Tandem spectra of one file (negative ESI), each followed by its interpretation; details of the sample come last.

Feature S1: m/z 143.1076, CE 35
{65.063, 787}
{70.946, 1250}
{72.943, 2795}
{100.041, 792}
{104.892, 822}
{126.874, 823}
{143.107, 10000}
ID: Ion formula C8H15O2-; adduct and structure open. This scan alone may not settle the call. The spectrum may be mixed. tR 2.2 min.

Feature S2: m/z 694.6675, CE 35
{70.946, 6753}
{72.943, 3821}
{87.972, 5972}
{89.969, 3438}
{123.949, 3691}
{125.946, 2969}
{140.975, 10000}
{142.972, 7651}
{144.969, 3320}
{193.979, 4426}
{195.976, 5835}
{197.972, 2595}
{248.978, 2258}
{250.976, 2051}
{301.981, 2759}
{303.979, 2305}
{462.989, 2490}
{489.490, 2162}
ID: Reads as inorganic or metal-containing ion. (p = 0.80) The spectrum may be mixed. tR 2.3 min.

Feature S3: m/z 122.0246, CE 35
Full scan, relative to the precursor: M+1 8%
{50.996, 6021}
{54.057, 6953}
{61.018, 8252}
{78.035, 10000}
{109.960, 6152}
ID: Ion formula C6H4NO2-; adduct and structure open. This scan alone may not settle the call. tR 2.3 min.

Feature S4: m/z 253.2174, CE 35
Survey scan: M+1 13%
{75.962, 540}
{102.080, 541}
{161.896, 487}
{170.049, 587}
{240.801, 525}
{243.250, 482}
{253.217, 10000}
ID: Best ion formula, uncertain: C16H29O2-. tR 2.3 min.

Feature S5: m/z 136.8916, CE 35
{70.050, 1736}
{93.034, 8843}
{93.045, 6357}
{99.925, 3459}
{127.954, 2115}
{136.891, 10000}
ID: Reads as inorganic or metal-containing ion. This scan alone may not settle the call. (p = 0.78). tR 2.3 min.

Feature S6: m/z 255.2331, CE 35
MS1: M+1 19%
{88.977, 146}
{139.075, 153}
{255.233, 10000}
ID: Best ion formula, uncertain: C16H31O2-. This scan alone may not settle the call. tR 2.2 min.

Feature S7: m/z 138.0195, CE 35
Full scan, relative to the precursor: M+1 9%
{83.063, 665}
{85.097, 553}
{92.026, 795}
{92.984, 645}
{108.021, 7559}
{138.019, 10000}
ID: Likely formula C6H5NO3 ([M-H]-, ion C6H4NO3-). tR 2.2 min.

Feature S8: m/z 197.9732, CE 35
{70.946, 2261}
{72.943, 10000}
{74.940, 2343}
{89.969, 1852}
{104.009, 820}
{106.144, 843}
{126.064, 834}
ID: Reads as inorganic or metal-containing ion. (p = 0.80). tR 2.3 min.

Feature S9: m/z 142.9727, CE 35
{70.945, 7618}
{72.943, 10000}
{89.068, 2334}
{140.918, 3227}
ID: Reads as inorganic or metal-containing ion. (p = 0.80). tR 2.3 min.

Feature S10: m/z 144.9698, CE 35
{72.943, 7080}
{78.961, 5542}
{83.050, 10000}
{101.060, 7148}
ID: Reads as inorganic or metal-containing ion. This scan alone may not settle the call. (p = 0.78). tR 2.3 min.

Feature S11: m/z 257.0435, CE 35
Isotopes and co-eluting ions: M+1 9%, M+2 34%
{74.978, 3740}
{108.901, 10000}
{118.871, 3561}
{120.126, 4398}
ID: Reads as inorganic or metal-containing ion. (p = 0.65). tR 2.3 min.

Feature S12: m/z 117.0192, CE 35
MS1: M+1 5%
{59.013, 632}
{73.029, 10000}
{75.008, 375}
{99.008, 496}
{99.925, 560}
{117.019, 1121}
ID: Tentatively Succinic acid, O=C(O)CCC(=O)O (C4H6O4, [M-H]-). (p = 0.63). tR 2.4 min.
Assigned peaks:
  m/z 59.013 C2H3O2- loss of C2H2O2
  m/z 73.029 C3H5O2- loss of CO2
  m/z 99.008 C4H3O3- loss of H2O
  m/z 117.019 precursor
Structure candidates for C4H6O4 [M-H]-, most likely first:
  Succinic acid, O=C(O)CCC(=O)O, p=63%
  none of these, p=37%

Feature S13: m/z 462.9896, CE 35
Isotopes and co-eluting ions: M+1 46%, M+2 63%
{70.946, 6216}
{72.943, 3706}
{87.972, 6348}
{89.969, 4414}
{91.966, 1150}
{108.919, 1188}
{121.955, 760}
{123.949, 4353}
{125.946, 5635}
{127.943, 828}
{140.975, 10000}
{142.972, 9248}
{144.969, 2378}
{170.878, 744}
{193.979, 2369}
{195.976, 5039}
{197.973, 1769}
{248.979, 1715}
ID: Reads as inorganic or metal-containing ion. (p = 0.80). tR 2.3 min.

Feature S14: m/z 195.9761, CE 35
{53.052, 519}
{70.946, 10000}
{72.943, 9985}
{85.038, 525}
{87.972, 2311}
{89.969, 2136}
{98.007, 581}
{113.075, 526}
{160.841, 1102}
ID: Reads as inorganic or metal-containing ion. (p = 0.80). tR 2.3 min.

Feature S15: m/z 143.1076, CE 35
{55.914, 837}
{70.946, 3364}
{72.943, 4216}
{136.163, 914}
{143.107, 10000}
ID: Ion formula C8H15O2-; adduct and structure open. This scan alone may not settle the call. The spectrum may be mixed. tR 2.3 min.

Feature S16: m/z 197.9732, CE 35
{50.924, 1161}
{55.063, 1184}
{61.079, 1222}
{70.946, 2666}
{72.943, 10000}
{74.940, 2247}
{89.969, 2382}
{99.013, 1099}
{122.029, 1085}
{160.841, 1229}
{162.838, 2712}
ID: Reads as inorganic or metal-containing ion. (p = 0.80). tR 2.4 min.

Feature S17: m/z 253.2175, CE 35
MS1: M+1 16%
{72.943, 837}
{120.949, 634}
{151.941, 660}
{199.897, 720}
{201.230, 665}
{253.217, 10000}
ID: Best ion formula, uncertain: C16H29O2-. tR 2.2 min.

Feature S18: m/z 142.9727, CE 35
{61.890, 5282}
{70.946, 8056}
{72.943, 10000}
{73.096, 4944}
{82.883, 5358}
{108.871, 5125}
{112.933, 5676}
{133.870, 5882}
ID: Reads as inorganic or metal-containing ion. (p = 0.65). tR 2.2 min.

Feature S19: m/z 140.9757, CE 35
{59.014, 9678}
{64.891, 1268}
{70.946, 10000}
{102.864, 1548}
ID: Reads as inorganic or metal-containing ion. (p = 0.65). tR 2.2 min.

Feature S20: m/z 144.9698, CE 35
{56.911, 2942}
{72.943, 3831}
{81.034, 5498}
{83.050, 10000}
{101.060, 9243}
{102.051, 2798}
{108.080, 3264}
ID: Reads as inorganic or metal-containing ion. This scan alone may not settle the call. (p = 0.78). tR 2.3 min.

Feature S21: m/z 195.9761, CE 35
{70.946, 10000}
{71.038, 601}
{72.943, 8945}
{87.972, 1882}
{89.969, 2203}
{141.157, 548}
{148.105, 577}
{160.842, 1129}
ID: Reads as inorganic or metal-containing ion. (p = 0.80). tR 2.2 min.

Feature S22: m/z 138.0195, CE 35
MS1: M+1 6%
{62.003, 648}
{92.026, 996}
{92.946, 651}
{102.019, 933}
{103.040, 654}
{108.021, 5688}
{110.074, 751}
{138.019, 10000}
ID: Likely formula C6H5NO3 ([M-H]-, ion C6H4NO3-). tR 2.3 min.

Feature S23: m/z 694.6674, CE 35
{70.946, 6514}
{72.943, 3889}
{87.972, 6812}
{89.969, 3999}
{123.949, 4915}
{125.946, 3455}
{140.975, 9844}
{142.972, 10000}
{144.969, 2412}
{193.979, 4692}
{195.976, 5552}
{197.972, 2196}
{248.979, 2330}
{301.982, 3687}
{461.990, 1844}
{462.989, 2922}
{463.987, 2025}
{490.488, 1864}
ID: Reads as inorganic or metal-containing ion. (p = 0.80) The spectrum may be mixed. tR 2.3 min.

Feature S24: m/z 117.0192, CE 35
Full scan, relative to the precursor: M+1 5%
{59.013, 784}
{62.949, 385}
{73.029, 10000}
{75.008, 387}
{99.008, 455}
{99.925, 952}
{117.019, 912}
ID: Tentatively Succinic acid, O=C(O)CCC(=O)O (C4H6O4, [M-H]-). (p = 0.63). tR 2.3 min.
Assigned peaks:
  m/z 59.013 C2H3O2- loss of C2H2O2
  m/z 73.029 C3H5O2- loss of CO2
  m/z 99.008 C4H3O3- loss of H2O
  m/z 117.019 precursor
Structure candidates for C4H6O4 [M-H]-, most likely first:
  Succinic acid, O=C(O)CCC(=O)O, p=63%
  none of these, p=37%

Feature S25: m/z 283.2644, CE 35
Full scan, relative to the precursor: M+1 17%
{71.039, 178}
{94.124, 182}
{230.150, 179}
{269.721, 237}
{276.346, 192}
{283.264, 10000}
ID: Best ion formula, uncertain: C18H35O2-. tR 2.2 min.

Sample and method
Organism: Vibrio cholerae
Acquired on: Thermo Fusion Orbitrap
Method: hilic neg
Material: bacterial cells
Strain: N16961 background
Sample: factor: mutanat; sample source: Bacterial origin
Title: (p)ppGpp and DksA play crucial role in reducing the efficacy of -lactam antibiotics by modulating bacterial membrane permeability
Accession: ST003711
